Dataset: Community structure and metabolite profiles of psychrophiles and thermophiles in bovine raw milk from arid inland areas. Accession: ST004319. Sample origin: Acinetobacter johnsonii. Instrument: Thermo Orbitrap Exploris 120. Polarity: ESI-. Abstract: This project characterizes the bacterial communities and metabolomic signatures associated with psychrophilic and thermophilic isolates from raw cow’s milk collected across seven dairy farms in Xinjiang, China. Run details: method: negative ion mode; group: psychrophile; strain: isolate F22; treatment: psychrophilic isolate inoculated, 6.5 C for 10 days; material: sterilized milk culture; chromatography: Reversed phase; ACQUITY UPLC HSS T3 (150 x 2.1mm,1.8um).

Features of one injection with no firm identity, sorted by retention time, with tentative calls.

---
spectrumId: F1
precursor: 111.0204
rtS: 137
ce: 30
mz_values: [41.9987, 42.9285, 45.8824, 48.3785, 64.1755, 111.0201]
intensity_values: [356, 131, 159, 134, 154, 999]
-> Ion formula C4H3N2O2-; adduct and structure open. This scan alone may not settle the call.

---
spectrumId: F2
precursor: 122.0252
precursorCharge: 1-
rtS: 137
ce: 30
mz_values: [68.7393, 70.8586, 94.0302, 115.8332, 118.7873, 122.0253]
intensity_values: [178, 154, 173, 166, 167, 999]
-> Ion formula C6H4NO2-; adduct and structure open. This scan alone may not settle the call.

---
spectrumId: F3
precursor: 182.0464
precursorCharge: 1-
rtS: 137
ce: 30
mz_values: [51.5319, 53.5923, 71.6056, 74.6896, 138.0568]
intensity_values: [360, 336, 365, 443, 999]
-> Ion formula C8H8NO4-; adduct and structure open. This scan alone may not settle the call. Some main peaks are unassigned, so the spectrum may be mixed.

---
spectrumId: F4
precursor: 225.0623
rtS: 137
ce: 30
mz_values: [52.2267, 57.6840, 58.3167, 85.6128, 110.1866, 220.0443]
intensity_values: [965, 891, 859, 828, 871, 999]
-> Ion formula C7H13O8-; adduct and structure open. This scan alone may not settle the call. Some main peaks are unassigned, so the spectrum may be mixed.

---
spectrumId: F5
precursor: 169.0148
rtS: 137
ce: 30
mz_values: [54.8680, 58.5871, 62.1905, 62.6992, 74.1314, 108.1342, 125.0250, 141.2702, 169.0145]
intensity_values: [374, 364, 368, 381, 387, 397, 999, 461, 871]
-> Ion formula C7H5O5-; adduct and structure open. This scan alone may not settle the call. Some main peaks are unassigned, so the spectrum may be mixed.

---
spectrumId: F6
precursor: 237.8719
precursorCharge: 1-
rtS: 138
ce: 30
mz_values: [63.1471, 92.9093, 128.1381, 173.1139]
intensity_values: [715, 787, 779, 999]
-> Reads as inorganic or metal-containing ion. This scan alone may not settle the call. Confidence 0.78.

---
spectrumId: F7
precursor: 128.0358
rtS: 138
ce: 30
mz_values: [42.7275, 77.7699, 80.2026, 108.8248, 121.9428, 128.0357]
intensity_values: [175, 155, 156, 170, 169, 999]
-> Tentative composition C5H6NO3-. This scan alone may not settle the call.

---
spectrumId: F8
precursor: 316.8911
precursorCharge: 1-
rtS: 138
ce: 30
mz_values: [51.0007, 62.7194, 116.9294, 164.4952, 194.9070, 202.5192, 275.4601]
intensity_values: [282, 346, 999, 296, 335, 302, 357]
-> Reads as inorganic or metal-containing ion. This scan alone may not settle the call. Confidence 0.78.

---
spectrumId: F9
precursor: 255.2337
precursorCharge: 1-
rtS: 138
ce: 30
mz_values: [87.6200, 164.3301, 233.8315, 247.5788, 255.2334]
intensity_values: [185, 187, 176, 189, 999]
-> Tentative composition C16H31O2-. This scan alone may not settle the call. The spectrum may be mixed.

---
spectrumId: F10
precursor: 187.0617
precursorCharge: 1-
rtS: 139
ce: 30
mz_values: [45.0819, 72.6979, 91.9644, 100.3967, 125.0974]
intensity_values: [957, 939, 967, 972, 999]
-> Ion formula C8H11O5-; adduct and structure open. This scan alone may not settle the call. Some main peaks are unassigned, so the spectrum may be mixed.

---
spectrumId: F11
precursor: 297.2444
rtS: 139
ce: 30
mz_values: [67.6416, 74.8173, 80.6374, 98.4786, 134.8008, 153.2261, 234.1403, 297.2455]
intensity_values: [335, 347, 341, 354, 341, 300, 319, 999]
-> Tentative composition C18H33O3-. This scan alone may not settle the call. Some main peaks are unassigned, so the spectrum may be mixed.

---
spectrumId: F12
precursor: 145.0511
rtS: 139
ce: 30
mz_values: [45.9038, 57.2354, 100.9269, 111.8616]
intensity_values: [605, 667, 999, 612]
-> Ion formula C6H9O4-; adduct and structure open. Some main peaks are unassigned, so the spectrum may be mixed.

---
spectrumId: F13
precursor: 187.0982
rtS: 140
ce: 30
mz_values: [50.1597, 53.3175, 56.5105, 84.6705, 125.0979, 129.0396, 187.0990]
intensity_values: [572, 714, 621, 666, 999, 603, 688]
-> Ion formula C9H15O4-; adduct and structure open. This scan alone may not settle the call. Some main peaks are unassigned, so the spectrum may be mixed. The spectrum may be mixed.

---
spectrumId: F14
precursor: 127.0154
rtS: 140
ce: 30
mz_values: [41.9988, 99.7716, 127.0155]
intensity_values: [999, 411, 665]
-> Ion formula C4H3N2O3-; adduct and structure open. This scan alone may not settle the call. Confidence 0.97.
Peak assignments: 127.0155 precursor | 41.9988 CNO- (loss of C3H3NO2)
Ranked candidates for C4H4N2O3 [M-H]-: Barbituric acid, O=C1CC(=O)NC(=O)N1 (0.32) | 5-hydroxy-2-oxo-1,3-dihydroimidazole-4-carbaldehyde, O=Cc1[nH]c(=O)[nH]c1O (0.09) | 5-hydroxy-1,4-dihydropyrazine-2,3-dione, O=c1[nH]cc(O)[nH]c1=O (0.05) | something else (0.54)

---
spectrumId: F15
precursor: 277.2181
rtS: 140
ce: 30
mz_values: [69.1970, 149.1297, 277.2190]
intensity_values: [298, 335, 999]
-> Tentative composition C18H29O2-. This scan alone may not settle the call.

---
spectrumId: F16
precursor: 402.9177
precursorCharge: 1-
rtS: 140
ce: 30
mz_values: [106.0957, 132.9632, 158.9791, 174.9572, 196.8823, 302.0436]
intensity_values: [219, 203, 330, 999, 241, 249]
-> Reads as inorganic or metal-containing ion. Confidence 0.65.

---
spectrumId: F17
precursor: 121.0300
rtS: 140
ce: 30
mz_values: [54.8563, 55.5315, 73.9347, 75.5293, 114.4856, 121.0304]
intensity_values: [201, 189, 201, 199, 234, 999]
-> Ion formula C7H5O2-; adduct and structure open. This scan alone may not settle the call. Some main peaks are unassigned, so the spectrum may be mixed.

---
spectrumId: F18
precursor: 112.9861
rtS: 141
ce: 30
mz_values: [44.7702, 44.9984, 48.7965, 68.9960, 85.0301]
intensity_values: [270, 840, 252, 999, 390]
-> Likely Trifluoroacetic acid, O=C(O)C(F)(F)F (C2HF3O2, [M-H]-). Some main peaks are unassigned, so the spectrum may be mixed.

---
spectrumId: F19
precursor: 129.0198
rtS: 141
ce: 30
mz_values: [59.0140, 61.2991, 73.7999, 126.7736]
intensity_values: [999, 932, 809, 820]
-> Ion formula C5H5O4-; adduct and structure open. This scan alone may not settle the call. The spectrum may be mixed.

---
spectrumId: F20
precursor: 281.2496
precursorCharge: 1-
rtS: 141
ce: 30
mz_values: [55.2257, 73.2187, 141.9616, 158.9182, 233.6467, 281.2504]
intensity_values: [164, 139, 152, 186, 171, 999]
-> Ion formula C18H33O2-; adduct and structure open. This scan alone may not settle the call.

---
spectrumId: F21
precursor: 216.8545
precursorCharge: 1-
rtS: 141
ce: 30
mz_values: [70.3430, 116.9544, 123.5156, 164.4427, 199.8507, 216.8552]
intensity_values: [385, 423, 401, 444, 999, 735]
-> Reads as inorganic or metal-containing ion. This scan alone may not settle the call. Confidence 0.78.

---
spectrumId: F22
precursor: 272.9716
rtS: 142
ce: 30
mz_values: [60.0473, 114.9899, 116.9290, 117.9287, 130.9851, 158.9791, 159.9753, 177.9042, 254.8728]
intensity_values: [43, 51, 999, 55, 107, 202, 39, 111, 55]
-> Reads as inorganic or metal-containing ion. Confidence 0.80. The spectrum may be mixed.
